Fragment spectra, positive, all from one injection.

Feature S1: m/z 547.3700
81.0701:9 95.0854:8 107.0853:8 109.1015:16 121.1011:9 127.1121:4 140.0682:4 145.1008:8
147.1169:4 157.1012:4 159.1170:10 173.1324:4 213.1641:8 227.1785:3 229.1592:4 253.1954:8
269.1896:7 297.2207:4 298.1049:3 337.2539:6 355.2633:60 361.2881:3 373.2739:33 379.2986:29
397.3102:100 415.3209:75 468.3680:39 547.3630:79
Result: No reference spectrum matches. Formula candidates: C31H51N2O6+, score 0.25. By mass alone: 159.1170 C12H15+, 145.1008 C11H13+, 121.1011 C9H13+, 109.1015 C8H13+, 107.0853 C8H11+, 95.0854 C7H11+, 81.0701 C6H9+. It comes off at 3.7 min.

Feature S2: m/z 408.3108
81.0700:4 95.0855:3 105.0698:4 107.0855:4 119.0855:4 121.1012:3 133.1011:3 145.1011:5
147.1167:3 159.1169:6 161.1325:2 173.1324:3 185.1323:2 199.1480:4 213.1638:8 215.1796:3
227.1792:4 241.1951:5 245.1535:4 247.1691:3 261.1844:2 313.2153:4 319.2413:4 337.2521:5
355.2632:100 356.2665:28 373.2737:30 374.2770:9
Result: Tentatively 7alpha-hydroxy-3-oxo-5beta-cholan-24-oate, CC(CCC(=O)O)C1CCC2C3C(O)CC4CC(=O)CCC4(C)C3CCC12C or a related isomer (C24H38O4, [M+NH4]+). Class: Steroids and steroid derivatives. It comes off at 3.7 min.
Possible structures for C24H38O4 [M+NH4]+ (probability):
- Apocholic acid, CC(CCC(=O)O)C1CCC2=C3CCC4CC(O)CCC4(C)C3CC(O)C21C (0.30)
- 7alpha-hydroxy-3-oxo-5beta-cholan-24-oate, CC(CCC(=O)O)C1CCC2C3C(O)CC4CC(=O)CCC4(C)C3CCC12C (0.12)
- other (0.58)
Assigned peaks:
- 81.0700 C6H9+
- 107.0855 C8H11+
- 145.1011 C11H13+
- 159.1169 C12H15+
- 199.1480 C15H19+
- 213.1638 C16H21+
- 319.2413 C24H31+
- 337.2521 C24H33O+
- 355.2632 C24H35O2+
- 373.2737 C24H37O3+

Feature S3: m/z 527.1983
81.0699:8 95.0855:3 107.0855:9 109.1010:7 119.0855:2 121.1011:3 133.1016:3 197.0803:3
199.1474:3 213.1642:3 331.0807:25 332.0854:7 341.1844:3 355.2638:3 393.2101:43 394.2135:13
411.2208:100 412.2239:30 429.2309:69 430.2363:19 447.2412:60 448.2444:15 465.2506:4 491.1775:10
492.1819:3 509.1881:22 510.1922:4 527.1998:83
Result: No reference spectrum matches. Formula candidates: C23H35N4O6S2+, score 0.15. Losses from the precursor: H2O to 509.1881, 2 H2O to 491.1775, SO3 to 447.2412. By mass alone: 109.1010 C8H13+, 107.0855 C8H11+, 81.0699 C6H9+. It comes off at 3.7 min.

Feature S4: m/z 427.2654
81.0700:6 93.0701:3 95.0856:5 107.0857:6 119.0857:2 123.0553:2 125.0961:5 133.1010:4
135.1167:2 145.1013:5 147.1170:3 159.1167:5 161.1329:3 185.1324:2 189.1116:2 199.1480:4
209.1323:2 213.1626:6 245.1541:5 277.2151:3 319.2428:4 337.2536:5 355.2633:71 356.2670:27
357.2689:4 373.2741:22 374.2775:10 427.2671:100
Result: Composition C21H40NaO7+; not identified further. This ion alone may not settle the call. It comes off at 3.7 min.

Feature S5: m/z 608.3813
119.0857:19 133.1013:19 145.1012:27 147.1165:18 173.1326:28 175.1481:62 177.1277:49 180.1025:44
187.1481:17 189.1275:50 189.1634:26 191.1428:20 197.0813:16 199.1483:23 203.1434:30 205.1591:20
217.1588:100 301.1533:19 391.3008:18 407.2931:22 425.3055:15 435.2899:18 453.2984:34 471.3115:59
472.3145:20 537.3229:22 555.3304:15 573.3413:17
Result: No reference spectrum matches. Formula: undetermined. By mass alone: 173.1326 C13H17+, 147.1165 C11H15+, 145.1012 C11H13+, 133.1013 C10H13+, 119.0857 C9H11+. It comes off at 3.7 min.

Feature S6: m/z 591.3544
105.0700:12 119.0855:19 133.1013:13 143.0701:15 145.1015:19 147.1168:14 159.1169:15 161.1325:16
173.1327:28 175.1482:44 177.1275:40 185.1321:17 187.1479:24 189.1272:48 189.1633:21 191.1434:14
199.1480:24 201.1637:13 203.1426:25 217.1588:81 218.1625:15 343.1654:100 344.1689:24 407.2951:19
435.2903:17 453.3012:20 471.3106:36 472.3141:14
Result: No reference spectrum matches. Formula candidates: C34H47N4O5+, score 0.13. By mass alone: 173.1327 C13H17+, 161.1325 C12H17+, 159.1169 C12H15+, 147.1168 C11H15+, 145.1015 C11H13+, 133.1013 C10H13+, 119.0855 C9H11+, 105.0700 C8H9+. It comes off at 3.7 min.

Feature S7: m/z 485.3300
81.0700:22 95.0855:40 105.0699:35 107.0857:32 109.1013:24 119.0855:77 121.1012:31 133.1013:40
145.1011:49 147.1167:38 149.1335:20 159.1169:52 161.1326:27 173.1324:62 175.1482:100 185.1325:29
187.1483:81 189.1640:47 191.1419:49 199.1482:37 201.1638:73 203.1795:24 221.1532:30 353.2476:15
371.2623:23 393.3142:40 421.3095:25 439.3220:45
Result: Likely formula C30H44O5 ([M+H]+, ion C30H45O5+). It comes off at 3.7 min.
Assigned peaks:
- 81.0700 C6H9+
- 95.0855 C7H11+
- 105.0699 C8H9+
- 107.0857 C8H11+
- 109.1013 C8H13+
- 119.0855 C9H11+
- 121.1012 C9H13+
- 133.1013 C10H13+
- 145.1011 C11H13+
- 147.1167 C11H15+
- 149.1335 C11H17+
- 159.1169 C12H15+
- 161.1326 C12H17+
- 173.1324 C13H17+
- 175.1482 C13H19+
- 185.1325 C14H17+
- 187.1483 C14H19+
- 189.1640 C14H21+
- 191.1419 C13H19O+
- 199.1482 C15H19+
- 201.1638 C15H21+
- 203.1795 C15H23+
- 221.1532 C14H21O2+
- 353.2476 C24H33O2+
- 393.3142 C28H41O+
- 421.3095 C29H41O2+
- 439.3220 C29H43O3+

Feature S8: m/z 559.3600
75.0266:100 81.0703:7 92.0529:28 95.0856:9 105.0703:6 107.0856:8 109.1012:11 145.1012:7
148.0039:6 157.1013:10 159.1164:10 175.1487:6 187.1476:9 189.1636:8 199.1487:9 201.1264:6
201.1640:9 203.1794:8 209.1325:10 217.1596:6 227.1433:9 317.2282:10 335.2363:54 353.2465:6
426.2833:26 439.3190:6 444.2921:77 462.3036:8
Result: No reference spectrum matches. Formula: undetermined. By mass alone: 159.1164 C12H15+, 157.1013 C12H13+, 145.1012 C11H13+, 109.1012 C8H13+, 107.0856 C8H11+, 105.0703 C8H9+, 95.0856 C7H11+, 81.0703 C6H9+. It comes off at 3.8 min.

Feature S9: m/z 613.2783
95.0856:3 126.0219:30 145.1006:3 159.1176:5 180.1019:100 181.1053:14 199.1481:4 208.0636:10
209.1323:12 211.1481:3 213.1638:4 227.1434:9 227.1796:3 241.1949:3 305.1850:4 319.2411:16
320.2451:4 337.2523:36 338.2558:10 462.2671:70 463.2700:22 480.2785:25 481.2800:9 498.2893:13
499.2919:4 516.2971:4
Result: Tentatively 3-Sulfocholyltaurine, CC(CCC(=O)NCCS(=O)(=O)O)C1CCC2C3C(O)CC4CC(OS(=O)(=O)O)CCC4(C)C3CC(O)C12C or a related isomer (C26H45NO10S2, [M+NH4]+). Class: Steroids and steroid derivatives. It comes off at 3.8 min.
Possible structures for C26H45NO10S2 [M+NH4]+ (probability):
- 3-Sulfocholyltaurine, CC(CCC(=O)NCCS(=O)(=O)O)C1CCC2C3C(O)CC4CC(OS(=O)(=O)O)CCC4(C)C3CC(O)C12C (0.28)
- CC(CCC(=O)NCCS(=O)(=O)O)C1CCC2C3C(OS(=O)(=O)O)CC4CC(O)CCC4(C)C3CC(O)C12C (0.14)
- CC(CCC(=O)NCCS(=O)(=O)O)C1CCC2C3C(O)CC4CC(O)CCC4(C)C3CC(OS(=O)(=O)O)C12C (in silico) (0.03)
- other (0.55)
Assigned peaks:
- 126.0219 C2H8NO3S+
- 159.1176 C12H15+
- 180.1019 C10H14NO2+
- 199.1481 C15H19+
- 208.0636 C7H14NO4S+
- 227.1434 C16H19O+
- 305.1850 C17H25N2O3+
- 462.2671 C22H40NO9+
- 498.2893 C23H48NO6S2+

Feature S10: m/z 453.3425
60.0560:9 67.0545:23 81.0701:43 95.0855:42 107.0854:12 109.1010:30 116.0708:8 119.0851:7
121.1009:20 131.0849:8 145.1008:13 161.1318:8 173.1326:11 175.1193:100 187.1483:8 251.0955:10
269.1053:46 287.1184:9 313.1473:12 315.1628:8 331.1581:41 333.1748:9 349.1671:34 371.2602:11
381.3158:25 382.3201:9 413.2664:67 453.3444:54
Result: Tentative composition C24H45N4O4+. The call may need more than this one scan. It comes off at 3.8 min.
Assigned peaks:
- 67.0545 C5H7+
- 81.0701 C6H9+
- 95.0855 C7H11+
- 107.0854 C8H11+
- 109.1010 C8H13+
- 116.0708 C5H10NO2+
- 119.0851 C9H11+
- 121.1009 C9H13+
- 131.0849 C10H11+
- 145.1008 C11H13+
- 161.1318 C12H17+
- 173.1326 C13H17+
- 175.1193 C6H15N4O2+
- 187.1483 C14H19+
- 453.3444 precursor

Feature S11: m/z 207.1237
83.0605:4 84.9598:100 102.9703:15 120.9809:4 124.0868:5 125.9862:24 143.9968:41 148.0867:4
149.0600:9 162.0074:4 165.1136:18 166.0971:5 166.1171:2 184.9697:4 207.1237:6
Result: Tentative composition C10H15N4O+. The call may need more than this one scan. Some main peaks are unassigned, so the spectrum may be mixed. It comes off at 3.8 min.

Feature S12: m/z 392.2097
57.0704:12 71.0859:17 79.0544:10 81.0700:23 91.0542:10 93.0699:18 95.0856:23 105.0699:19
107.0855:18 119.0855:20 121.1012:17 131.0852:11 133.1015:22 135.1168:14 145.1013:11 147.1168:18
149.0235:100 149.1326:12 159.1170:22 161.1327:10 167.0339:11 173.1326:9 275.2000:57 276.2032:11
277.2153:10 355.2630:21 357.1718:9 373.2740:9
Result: Tentative composition C18H34NO6S+. A better scan would help confirm this. It comes off at 3.8 min.
Assigned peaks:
- 57.0704 C4H9+
- 71.0859 C5H11+
- 79.0544 C6H7+
- 81.0700 C6H9+
- 91.0542 C7H7+
- 93.0699 C7H9+
- 95.0856 C7H11+
- 105.0699 C8H9+
- 107.0855 C8H11+
- 119.0855 C9H11+
- 121.1012 C9H13+
- 131.0852 C10H11+
- 133.1015 C10H13+
- 135.1168 C10H15+
- 145.1013 C11H13+
- 147.1168 C11H15+
- 149.0235 C8H5O3+
- 149.1326 C11H17+
- 159.1170 C12H15+
- 161.1327 C12H17+
- 167.0339 C8H7O4+
- 173.1326 C13H17+
- 357.1718 C18H29O5S+

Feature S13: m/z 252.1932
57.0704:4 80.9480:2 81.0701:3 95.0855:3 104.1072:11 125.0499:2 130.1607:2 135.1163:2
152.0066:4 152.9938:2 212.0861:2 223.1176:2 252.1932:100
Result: Likely formula C13H27NO2 ([M+Na]+, ion C13H27NNaO2+). Class: Fatty Acyls. This ion alone may not settle the call. It comes off at 3.8 min.
Assigned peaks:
- 57.0704 C4H9+
- 81.0701 C6H9+
- 95.0855 C7H11+
- 104.1072 C5H14NO+
- 135.1163 C10H15+
- 252.1932 precursor

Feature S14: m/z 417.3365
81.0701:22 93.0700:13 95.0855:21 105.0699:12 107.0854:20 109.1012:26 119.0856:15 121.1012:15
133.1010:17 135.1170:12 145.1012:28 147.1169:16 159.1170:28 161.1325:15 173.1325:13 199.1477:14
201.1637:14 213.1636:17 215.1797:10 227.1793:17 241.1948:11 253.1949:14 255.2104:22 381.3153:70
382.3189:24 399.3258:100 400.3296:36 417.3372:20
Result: Likely formula C27H48O5 ([M+H-2H2O]+, ion C27H45O3+). Class: Steroids and steroid derivatives. It comes off at 3.8 min.
Possible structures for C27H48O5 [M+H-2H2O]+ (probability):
- CC(CO)CC(O)CC(C)C1CCC2C3C(O)CC4CC(O)CCC4(C)C3CC(O)C12C (0.06)
- Latimerol, CC(CCCC(CO)CO)C1CCC2C3C(O)CC4CC(O)CCC4(C)C3CC(O)C12C (0.05)
- 5beta-Bufol, CC(CCCC(C)(O)CO)C1CCC2C3C(O)CC4CC(O)CCC4(C)C3CC(O)C12C (0.04)
- other (0.85)
Assigned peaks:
- 81.0701 C6H9+
- 93.0700 C7H9+
- 95.0855 C7H11+
- 105.0699 C8H9+
- 107.0854 C8H11+
- 109.1012 C8H13+
- 119.0856 C9H11+
- 121.1012 C9H13+
- 133.1010 C10H13+
- 135.1170 C10H15+
- 145.1012 C11H13+
- 147.1169 C11H15+
- 159.1170 C12H15+
- 161.1325 C12H17+
- 173.1325 C13H17+
- 199.1477 C15H19+
- 201.1637 C15H21+
- 213.1636 C16H21+
- 215.1797 C16H23+
- 227.1793 C17H23+
- 241.1948 C18H25+
- 255.2104 C19H27+
- 381.3153 C27H41O+
- 399.3258 C27H43O2+
- 417.3372 precursor

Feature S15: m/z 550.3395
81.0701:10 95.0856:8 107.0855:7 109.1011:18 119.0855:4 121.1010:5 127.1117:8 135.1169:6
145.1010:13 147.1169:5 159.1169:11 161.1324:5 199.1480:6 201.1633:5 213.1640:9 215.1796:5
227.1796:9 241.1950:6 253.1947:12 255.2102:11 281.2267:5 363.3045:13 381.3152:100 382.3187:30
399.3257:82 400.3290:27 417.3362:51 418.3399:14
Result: Likely formula C27H48O8S ([M+NH4]+, ion C27H52NO8S+). It comes off at 3.8 min.

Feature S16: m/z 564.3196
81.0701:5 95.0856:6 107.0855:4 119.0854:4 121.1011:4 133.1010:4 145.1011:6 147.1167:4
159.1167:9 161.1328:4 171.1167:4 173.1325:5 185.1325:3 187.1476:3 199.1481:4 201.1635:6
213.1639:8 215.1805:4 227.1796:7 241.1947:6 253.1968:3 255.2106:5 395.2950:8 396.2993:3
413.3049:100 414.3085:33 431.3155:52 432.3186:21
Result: Likely formula C27H46O9S ([M+NH4]+, ion C27H50NO9S+). It comes off at 3.8 min.

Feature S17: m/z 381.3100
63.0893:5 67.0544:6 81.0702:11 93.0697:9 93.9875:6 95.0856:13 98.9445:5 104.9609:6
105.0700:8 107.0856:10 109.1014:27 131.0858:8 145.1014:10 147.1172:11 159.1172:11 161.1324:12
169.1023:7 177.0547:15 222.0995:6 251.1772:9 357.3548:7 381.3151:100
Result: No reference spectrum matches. Formula: undetermined. By mass alone: 169.1023 C13H13+, 161.1324 C12H17+, 159.1172 C12H15+, 147.1172 C11H15+, 145.1014 C11H13+, 131.0858 C10H11+, 109.1014 C8H13+, 107.0856 C8H11+, 105.0700 C8H9+, 95.0856 C7H11+, 93.0697 C7H9+, 81.0702 C6H9+, 67.0544 C5H7+. It comes off at 3.8 min.

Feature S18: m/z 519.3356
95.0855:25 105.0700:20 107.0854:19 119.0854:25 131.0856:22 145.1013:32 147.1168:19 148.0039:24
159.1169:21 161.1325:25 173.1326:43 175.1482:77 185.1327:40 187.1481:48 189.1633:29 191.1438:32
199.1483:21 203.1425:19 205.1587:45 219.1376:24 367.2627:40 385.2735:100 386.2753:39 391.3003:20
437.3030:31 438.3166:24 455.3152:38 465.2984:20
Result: Tentative composition C30H47O7+. It comes off at 3.9 min.
Assigned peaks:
- 95.0855 C7H11+
- 105.0700 C8H9+
- 107.0854 C8H11+
- 119.0854 C9H11+
- 131.0856 C10H11+
- 145.1013 C11H13+
- 147.1168 C11H15+
- 159.1169 C12H15+
- 161.1325 C12H17+
- 173.1326 C13H17+
- 175.1482 C13H19+
- 185.1327 C14H17+
- 187.1481 C14H19+
- 189.1633 C14H21+
- 191.1438 C13H19O+
- 199.1483 C15H19+
- 203.1425 C14H19O+
- 205.1587 C14H21O+
- 219.1376 C14H19O2+
- 367.2627 C25H35O2+
- 385.2735 C25H37O3+
- 391.3003 C28H39O+
- 437.3030 C29H41O3+
- 455.3152 C29H43O4+
- 465.2984 C30H41O4+

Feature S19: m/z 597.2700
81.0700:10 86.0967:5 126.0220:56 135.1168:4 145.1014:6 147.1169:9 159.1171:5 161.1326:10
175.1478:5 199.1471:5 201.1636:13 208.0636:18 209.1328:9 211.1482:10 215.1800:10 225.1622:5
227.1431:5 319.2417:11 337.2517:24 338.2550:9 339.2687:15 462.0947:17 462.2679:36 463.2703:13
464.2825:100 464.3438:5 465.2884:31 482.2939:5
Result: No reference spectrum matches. Formula: undetermined. By mass alone: 161.1326 C12H17+, 159.1171 C12H15+, 147.1169 C11H15+, 145.1014 C11H13+, 81.0700 C6H9+. It comes off at 3.9 min.

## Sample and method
Source: Mus musculus
Acquired on: Q Exactive
Preparation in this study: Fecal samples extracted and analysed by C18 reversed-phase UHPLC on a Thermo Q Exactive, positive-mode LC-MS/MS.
Latitude and longitude as deposited: 42.06 N, 87.67 W
Time: before sleep disruption
Treatment: control (no sleep disruption)
Medium: high-fat diet
Material: feces
Strain: C57BL/6N
Method: C18 RP UHPLC, Q Exactive, positive mode
Title: ONR MouseStudy
